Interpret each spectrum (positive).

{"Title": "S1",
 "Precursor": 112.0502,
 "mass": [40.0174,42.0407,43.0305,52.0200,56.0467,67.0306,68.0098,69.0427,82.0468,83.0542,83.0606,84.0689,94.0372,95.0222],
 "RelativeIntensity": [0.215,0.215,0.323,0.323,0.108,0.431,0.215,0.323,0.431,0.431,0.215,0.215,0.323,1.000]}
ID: Low-mass fragments fit 40.0174 C2H2N+. No formula scored well. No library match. RT = 234 s

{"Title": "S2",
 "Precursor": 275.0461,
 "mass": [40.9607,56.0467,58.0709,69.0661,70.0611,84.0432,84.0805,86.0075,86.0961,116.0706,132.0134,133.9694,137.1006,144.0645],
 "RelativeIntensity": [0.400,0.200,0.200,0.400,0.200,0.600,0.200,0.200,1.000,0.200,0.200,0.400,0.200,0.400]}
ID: Low-mass fragments fit 116.0706 C5H10NO2+, 84.0805 C5H10N+. No formula scored well. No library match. The spectrum may be mixed. RT = 234 s

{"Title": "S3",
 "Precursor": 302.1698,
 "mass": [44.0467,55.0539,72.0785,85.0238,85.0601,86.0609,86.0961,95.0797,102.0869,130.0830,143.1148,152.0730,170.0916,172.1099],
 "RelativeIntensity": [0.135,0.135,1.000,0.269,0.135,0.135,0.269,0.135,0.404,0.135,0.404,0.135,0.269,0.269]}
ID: Low-mass fragments fit 86.0961 C5H12N+, 86.0609 C4H8NO+, 55.0539 C4H7+. No formula scored well. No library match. The spectrum may be mixed. RT = 235 s

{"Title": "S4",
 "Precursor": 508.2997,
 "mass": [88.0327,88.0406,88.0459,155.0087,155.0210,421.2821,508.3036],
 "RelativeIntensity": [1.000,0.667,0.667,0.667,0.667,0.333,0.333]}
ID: Ion formula probably C24H47NO8P+. This ion alone may not settle the call. Some main peaks are unassigned, so the spectrum may be mixed. RT = 235 s

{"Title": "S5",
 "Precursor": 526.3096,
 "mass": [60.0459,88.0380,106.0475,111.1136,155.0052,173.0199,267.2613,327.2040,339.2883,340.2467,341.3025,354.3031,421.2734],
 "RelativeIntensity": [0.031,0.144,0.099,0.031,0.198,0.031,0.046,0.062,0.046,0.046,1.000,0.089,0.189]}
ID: A weak lead: LPS 18:0, C24H48NO9P, [M+H]+. RT = 235 s.
Peak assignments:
  88.0380: C3H6NO2+
  339.2883: C21H39O3+
  340.2467: C19H34NO4+
  341.3025: C21H41O3+
  421.2734: C21H42O6P+

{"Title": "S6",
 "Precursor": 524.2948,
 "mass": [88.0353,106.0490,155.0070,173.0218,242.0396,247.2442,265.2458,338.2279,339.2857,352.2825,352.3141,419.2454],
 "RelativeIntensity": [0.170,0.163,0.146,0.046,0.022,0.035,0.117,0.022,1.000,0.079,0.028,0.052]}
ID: Ion formula C24H47NO9P+; adduct and structure open. This scan alone may not settle the call. RT = 236 s

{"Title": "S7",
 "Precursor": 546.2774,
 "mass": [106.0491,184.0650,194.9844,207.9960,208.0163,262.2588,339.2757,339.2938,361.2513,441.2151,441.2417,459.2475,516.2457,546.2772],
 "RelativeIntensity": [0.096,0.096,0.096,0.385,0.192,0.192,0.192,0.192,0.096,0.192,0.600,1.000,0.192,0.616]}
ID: Probably LPS 18:1, C24H46NO9P, as [M+Na]+. RT = 236 s.
Peak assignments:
  106.0491: C3H8NO3+
  361.2513: C19H38O4P+
  546.2772: C24H46NNaO9P+ (precursor)

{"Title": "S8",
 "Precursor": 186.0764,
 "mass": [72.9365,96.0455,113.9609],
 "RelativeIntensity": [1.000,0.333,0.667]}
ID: Ion formula probably C8H12NO4+. This scan alone may not settle the call. Some main peaks are unassigned, so the spectrum may be mixed. RT = 237 s

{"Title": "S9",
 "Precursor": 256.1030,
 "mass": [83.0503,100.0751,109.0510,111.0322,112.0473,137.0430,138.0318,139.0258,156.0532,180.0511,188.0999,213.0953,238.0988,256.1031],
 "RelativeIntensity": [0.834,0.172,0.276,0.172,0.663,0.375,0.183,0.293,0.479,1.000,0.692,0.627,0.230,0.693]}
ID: Ion formula probably C9H14N5O4+. This ion alone may not settle the call. RT = 238 s.
Peak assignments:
  83.0503: C5H7O+
  100.0751: C5H10NO+
  109.0510: C4H5N4+
  139.0258: C4H3N4O2+
  180.0511: C6H6N5O2+ (loss of C3H8O2)
  256.1031: C9H14N5O4+ (precursor)

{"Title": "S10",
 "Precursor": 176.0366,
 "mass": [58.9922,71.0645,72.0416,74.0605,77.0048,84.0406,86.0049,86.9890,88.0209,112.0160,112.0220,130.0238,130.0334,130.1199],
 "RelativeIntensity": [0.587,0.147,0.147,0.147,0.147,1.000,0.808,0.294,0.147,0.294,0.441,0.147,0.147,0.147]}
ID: Ion formula C6H10NO3S+; adduct and structure open. This scan alone may not settle the call. Some main peaks are unassigned, so the spectrum may be mixed. RT = 239 s

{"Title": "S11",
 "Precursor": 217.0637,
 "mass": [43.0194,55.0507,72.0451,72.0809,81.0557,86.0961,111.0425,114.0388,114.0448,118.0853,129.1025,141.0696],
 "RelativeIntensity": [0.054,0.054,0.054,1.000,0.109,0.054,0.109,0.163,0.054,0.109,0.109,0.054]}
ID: Ion formula probably C8H13N2O3S+. This ion alone may not settle the call. RT = 239 s.
Peak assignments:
  72.0451: C3H6NO+
  72.0809: C4H10N+
  86.0961: C5H12N+
  118.0853: C5H12NO2+ (loss of C3HNOS)
  129.1025: C6H13N2O+ (loss of C2O2S)

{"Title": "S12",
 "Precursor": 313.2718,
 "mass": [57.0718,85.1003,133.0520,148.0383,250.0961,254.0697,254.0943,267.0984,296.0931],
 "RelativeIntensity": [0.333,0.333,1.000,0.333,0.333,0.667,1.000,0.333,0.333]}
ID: Ion formula probably C19H37O3+. This scan alone may not settle the call. Some main peaks are unassigned, so the spectrum may be mixed. The spectrum may be mixed. RT = 239 s

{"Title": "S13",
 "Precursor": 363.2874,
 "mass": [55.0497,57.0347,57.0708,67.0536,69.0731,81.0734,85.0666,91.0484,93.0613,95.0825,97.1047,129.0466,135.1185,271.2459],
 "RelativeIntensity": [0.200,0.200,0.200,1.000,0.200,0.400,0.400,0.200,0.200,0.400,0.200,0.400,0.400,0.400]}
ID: Ion formula probably C21H40NaO3+. This ion alone may not settle the call. Some main peaks are unassigned, so the spectrum may be mixed. RT = 239 s

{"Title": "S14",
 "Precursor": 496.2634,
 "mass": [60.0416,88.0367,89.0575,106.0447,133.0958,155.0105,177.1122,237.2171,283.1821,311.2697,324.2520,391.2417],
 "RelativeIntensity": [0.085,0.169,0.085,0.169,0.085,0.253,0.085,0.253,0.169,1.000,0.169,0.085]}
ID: Ion formula probably C22H43NO9P+. This scan alone may not settle the call. RT = 239 s

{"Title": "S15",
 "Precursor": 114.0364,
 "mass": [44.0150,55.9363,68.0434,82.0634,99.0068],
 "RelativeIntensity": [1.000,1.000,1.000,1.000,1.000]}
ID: Ion formula C5H8NS+; adduct and structure open. May be an in-source fragment. Some main peaks are unassigned, so the spectrum may be mixed. RT = 241 s

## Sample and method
Organism: Homo sapiens
Mass spectrometer: ABI Sciex 6600 TripleTOF
Genotype: wild type
Material: Cultured cells
Strain: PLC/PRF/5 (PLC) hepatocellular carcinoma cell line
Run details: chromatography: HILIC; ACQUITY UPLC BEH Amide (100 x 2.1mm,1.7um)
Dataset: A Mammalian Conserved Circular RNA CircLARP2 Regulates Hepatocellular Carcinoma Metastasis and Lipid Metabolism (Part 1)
